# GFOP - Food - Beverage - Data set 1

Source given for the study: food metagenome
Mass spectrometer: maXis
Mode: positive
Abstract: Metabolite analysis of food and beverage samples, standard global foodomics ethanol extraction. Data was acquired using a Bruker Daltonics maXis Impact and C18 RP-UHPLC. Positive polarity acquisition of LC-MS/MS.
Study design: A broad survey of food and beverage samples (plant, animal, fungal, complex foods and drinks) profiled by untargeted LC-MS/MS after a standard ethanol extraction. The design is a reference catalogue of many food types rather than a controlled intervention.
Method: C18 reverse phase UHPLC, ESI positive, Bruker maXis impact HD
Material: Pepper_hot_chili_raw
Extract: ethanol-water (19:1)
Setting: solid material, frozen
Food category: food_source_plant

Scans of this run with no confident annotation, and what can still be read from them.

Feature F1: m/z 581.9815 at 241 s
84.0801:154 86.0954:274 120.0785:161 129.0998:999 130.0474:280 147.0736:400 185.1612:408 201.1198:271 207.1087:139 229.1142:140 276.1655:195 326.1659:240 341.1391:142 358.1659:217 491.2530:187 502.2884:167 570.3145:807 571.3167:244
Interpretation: Low-mass fragments fit 86.0954 C5H12N+, 84.0801 C5H10N+. Possible markers: 86.0954 (leucine or isoleucine immonium), 84.0801 (lysine or pipecolate immonium). No formula scored well. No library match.

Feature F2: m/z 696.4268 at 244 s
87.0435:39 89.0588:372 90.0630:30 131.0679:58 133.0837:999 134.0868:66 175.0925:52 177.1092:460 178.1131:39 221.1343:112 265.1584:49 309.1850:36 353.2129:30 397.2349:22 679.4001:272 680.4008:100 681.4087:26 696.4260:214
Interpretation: Mass differences fit NH3 to 679.4001. Low-mass fragments fit 89.0588 C4H9O2+. Possible markers: 89.0588 (polyethylene glycol unit). No formula scored well. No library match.

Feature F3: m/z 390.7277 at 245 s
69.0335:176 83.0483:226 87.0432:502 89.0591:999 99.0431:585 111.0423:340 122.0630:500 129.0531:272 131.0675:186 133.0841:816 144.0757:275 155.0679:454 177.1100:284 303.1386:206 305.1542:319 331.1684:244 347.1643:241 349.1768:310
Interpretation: Low-mass fragments fit 144.0757 C5H10N3O2+, 89.0591 C4H9O2+, 87.0432 C4H7O2+. Possible markers: 89.0591 (polyethylene glycol unit). No formula scored well. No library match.

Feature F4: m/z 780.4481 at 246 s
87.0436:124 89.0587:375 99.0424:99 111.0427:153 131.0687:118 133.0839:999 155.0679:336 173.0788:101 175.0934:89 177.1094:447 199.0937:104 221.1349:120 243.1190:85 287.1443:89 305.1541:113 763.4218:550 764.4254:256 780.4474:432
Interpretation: Mass differences fit NH3 to 763.4218. Low-mass fragments fit 89.0587 C4H9O2+, 87.0436 C4H7O2+. Possible markers: 89.0587 (polyethylene glycol unit). No formula scored well. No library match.

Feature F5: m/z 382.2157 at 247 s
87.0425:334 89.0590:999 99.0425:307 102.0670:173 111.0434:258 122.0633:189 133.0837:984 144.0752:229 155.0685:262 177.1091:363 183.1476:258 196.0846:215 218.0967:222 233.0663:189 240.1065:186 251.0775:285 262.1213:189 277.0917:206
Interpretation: Low-mass fragments fit 89.0590 C4H9O2+. Possible markers: 89.0590 (polyethylene glycol unit). No formula scored well. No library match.

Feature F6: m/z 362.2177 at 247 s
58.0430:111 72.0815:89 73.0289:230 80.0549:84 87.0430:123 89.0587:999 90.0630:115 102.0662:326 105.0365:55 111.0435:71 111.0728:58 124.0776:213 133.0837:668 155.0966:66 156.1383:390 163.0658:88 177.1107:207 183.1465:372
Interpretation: Low-mass fragments fit 89.0587 C4H9O2+, 87.0430 C4H7O2+, 73.0289 C3H5O2+, 72.0815 C4H10N+. Possible markers: 89.0587 (polyethylene glycol unit). No formula scored well. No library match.

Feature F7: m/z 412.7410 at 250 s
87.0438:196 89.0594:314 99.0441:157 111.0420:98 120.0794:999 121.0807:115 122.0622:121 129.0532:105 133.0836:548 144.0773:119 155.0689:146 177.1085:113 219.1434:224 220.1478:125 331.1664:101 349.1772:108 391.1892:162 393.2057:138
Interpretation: Low-mass fragments fit 89.0594 C4H9O2+, 87.0438 C4H7O2+. Possible markers: 89.0594 (polyethylene glycol unit). No formula scored well. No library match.

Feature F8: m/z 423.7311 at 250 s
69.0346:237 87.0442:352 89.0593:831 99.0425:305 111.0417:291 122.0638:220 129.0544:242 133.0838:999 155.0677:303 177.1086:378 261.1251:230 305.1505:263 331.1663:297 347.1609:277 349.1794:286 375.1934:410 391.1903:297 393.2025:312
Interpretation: Low-mass fragments fit 89.0593 C4H9O2+, 87.0442 C4H7O2+. Possible markers: 89.0593 (polyethylene glycol unit). No formula scored well. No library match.

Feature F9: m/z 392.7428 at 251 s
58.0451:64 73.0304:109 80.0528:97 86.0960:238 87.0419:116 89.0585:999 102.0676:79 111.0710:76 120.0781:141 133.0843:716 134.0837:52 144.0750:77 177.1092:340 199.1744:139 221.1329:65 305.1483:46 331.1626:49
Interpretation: Low-mass fragments fit 89.0585 C4H9O2+, 86.0960 C5H12N+. Possible markers: 89.0585 (polyethylene glycol unit), 86.0960 (leucine or isoleucine immonium). No formula scored well. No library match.

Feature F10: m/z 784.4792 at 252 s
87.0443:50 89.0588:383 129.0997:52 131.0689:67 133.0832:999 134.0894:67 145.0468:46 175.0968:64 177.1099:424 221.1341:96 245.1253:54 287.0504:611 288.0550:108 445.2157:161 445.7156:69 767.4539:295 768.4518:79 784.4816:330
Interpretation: Mass differences fit NH3 to 767.4539. Low-mass fragments fit 89.0588 C4H9O2+, 87.0443 C4H7O2+. Possible markers: 89.0588 (polyethylene glycol unit). No formula scored well. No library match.

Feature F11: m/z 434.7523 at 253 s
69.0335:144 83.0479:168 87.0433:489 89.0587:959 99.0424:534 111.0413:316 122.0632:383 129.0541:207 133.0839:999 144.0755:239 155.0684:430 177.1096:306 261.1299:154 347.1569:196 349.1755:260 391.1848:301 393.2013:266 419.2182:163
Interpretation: Low-mass fragments fit 144.0755 C5H10N3O2+, 89.0587 C4H9O2+, 87.0433 C4H7O2+. Possible markers: 89.0587 (polyethylene glycol unit). No formula scored well. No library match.

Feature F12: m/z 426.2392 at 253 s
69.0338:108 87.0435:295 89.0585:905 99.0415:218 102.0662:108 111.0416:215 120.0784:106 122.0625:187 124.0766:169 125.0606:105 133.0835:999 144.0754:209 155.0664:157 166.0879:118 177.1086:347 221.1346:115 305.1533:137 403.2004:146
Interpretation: Low-mass fragments fit 144.0754 C5H10N3O2+, 125.0606 C7H9O2+, 124.0766 C7H10NO+, 89.0585 C4H9O2+, 87.0435 C4H7O2+, 69.0338 C4H5O+. Possible markers: 89.0585 (polyethylene glycol unit). No formula scored well. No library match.

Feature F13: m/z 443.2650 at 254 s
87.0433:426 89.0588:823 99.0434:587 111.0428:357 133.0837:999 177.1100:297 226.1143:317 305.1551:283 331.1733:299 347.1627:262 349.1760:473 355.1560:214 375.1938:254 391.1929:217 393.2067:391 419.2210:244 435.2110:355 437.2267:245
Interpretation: Low-mass fragments fit 89.0588 C4H9O2+, 87.0433 C4H7O2+. Possible markers: 89.0588 (polyethylene glycol unit). No formula scored well. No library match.

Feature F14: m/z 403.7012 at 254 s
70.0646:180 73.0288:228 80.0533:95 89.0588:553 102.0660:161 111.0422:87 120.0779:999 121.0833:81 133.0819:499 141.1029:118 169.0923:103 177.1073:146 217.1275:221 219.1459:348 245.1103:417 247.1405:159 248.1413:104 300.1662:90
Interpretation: Low-mass fragments fit 141.1029 C7H13N2O+, 89.0588 C4H9O2+, 73.0288 C3H5O2+, 70.0646 C4H8N+. Possible markers: 89.0588 (polyethylene glycol unit), 70.0646 (proline immonium). No formula scored well. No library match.

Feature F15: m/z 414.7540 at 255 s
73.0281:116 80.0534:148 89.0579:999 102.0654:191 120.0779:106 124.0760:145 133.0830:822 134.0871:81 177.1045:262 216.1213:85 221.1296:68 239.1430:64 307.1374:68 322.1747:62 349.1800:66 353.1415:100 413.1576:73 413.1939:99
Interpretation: Low-mass fragments fit 124.0760 C7H10NO+, 102.0654 C3H8N3O+, 73.0281 C3H5O2+. No formula scored well. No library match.

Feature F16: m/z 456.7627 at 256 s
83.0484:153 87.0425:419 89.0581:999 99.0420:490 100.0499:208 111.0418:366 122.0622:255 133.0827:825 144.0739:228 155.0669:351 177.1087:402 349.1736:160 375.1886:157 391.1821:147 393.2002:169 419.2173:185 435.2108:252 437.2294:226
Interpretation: Low-mass fragments fit 100.0499 C3H6N3O+. No formula scored well. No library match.

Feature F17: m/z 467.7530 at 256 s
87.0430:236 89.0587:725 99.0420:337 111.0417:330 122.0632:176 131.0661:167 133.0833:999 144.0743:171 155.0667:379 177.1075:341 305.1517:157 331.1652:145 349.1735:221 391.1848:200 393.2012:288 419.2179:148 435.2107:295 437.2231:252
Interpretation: Low-mass fragments fit 89.0587 C4H9O2+, 87.0430 C4H7O2+. Possible markers: 89.0587 (polyethylene glycol unit). No formula scored well. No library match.

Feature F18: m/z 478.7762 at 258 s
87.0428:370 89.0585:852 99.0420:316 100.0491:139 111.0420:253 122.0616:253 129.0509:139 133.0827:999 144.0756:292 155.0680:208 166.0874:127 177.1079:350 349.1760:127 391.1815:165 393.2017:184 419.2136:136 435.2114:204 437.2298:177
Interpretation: Low-mass fragments fit 144.0756 C5H10N3O2+, 89.0585 C4H9O2+. Possible markers: 89.0585 (polyethylene glycol unit). No formula scored well. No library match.

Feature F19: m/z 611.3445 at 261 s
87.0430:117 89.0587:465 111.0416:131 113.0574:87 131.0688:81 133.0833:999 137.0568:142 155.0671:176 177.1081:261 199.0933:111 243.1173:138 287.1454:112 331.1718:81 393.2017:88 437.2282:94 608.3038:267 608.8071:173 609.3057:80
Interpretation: Low-mass fragments fit 89.0587 C4H9O2+, 87.0430 C4H7O2+. Possible markers: 89.0587 (polyethylene glycol unit). No formula scored well. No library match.

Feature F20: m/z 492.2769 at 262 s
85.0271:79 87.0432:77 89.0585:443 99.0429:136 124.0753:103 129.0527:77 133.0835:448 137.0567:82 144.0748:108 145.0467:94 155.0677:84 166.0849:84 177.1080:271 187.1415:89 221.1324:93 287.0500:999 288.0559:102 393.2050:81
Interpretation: Low-mass fragments fit 89.0585 C4H9O2+, 87.0432 C4H7O2+. Possible markers: 89.0585 (polyethylene glycol unit). No formula scored well. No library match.

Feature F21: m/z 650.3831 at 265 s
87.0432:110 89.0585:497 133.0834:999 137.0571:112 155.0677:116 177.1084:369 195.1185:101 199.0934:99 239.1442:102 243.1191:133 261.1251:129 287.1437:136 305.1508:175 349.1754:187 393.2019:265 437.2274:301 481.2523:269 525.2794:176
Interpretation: Low-mass fragments fit 89.0585 C4H9O2+, 87.0432 C4H7O2+. Possible markers: 89.0585 (polyethylene glycol unit). No formula scored well. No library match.

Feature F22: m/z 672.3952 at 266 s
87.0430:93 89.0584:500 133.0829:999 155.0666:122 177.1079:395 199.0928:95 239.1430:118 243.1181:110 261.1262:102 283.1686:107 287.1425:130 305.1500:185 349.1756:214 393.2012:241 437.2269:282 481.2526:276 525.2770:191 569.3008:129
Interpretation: Low-mass fragments fit 89.0584 C4H9O2+, 87.0430 C4H7O2+. Possible markers: 89.0584 (polyethylene glycol unit). No formula scored well. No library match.

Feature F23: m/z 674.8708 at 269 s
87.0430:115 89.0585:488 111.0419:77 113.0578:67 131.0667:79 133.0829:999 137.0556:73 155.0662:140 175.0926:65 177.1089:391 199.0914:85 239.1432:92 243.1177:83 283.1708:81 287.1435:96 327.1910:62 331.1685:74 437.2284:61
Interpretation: Low-mass fragments fit 89.0585 C4H9O2+, 87.0430 C4H7O2+. Possible markers: 89.0585 (polyethylene glycol unit). No formula scored well. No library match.

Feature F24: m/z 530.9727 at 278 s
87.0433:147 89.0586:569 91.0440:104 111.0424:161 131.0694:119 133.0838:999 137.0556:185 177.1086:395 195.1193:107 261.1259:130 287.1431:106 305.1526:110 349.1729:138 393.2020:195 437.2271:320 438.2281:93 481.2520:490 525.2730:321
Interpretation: Low-mass fragments fit 89.0586 C4H9O2+, 87.0433 C4H7O2+. Possible markers: 89.0586 (polyethylene glycol unit). No formula scored well. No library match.

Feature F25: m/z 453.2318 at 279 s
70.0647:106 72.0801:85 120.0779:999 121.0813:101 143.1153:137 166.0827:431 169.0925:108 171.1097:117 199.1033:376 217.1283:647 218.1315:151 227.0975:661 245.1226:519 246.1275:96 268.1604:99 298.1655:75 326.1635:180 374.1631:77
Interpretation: Low-mass fragments fit 72.0801 C4H10N+, 70.0647 C4H8N+. No formula scored well. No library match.
